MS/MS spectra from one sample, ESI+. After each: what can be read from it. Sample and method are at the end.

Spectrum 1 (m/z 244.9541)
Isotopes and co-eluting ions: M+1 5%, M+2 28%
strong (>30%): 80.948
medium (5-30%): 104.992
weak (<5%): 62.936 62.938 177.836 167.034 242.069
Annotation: Likely inorganic or metal-containing ion. RT = 7.8 min Collision energy 35.

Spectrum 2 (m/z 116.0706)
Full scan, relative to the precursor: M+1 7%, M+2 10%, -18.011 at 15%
strong (>30%): 70.065 [C4H8N+]
medium (5-30%): 116.070 [C5H10NO2+ (precursor)]
weak (<5%): 53.059 99.983 62.014
Annotation: C5H10NO2+; most likely C5H9NO2 as [M+H]+. No structure assigned. Likely class: Carboxylic acids and derivatives. RT = 7.8 min Collision energy 35.
Structure candidates for C5H9NO2 [M+H]+, most likely first: Proline, O=C(O)C1CCCN1 (0.32); other (0.68)

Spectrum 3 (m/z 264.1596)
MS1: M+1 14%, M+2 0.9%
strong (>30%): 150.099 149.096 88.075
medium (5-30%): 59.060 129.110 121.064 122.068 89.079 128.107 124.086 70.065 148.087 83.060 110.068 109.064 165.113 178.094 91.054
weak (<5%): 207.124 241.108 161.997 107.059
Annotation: C15H22NO3+; most likely C15H21NO3 as [M+H]+. No structure assigned. Some main peaks are unassigned, so the spectrum may be mixed. RT = 7.8 min Collision energy 35.

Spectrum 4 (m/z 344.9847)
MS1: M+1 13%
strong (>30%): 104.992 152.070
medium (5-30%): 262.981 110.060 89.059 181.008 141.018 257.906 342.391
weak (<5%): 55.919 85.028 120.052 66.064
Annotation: Low-mass fragments fit 141.018 C6H5O4+, 110.060 C6H8NO+, 89.059 C4H9O2+. RT = 7.8 min Collision energy 35.

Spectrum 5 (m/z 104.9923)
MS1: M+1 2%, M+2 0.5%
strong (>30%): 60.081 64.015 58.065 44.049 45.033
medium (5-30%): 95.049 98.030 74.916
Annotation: No annotation. RT = 7.8 min Collision energy 35.

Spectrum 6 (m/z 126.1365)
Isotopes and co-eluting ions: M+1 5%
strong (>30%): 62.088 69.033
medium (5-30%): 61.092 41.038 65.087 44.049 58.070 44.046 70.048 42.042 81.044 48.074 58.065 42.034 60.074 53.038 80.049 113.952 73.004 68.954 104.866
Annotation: No annotation. RT = 7.8 min Collision energy 35.

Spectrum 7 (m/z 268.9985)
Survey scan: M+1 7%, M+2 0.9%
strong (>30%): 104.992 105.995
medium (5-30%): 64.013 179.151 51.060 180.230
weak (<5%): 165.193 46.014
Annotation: Reads as salt cluster ion (C6H9O6Na4+). This scan alone may not settle the call. RT = 7.8 min Collision energy 35.

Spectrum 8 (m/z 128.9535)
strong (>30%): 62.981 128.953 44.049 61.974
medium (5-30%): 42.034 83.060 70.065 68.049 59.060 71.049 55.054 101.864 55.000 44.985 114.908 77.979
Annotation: No annotation. RT = 7.8 min Collision energy 35.

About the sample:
Organism or sample type: Homo sapiens
Mass spectrometer: Thermo Orbitrap Fusion Lumos Tribrid
Study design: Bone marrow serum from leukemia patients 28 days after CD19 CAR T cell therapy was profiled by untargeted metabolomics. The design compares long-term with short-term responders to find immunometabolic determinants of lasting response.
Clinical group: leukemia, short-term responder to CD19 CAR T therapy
Material: bone marrow serum
Treatment: CD19 CAR T cell therapy
Method: HILIC positive
Time: day 28 after CAR T infusion
Data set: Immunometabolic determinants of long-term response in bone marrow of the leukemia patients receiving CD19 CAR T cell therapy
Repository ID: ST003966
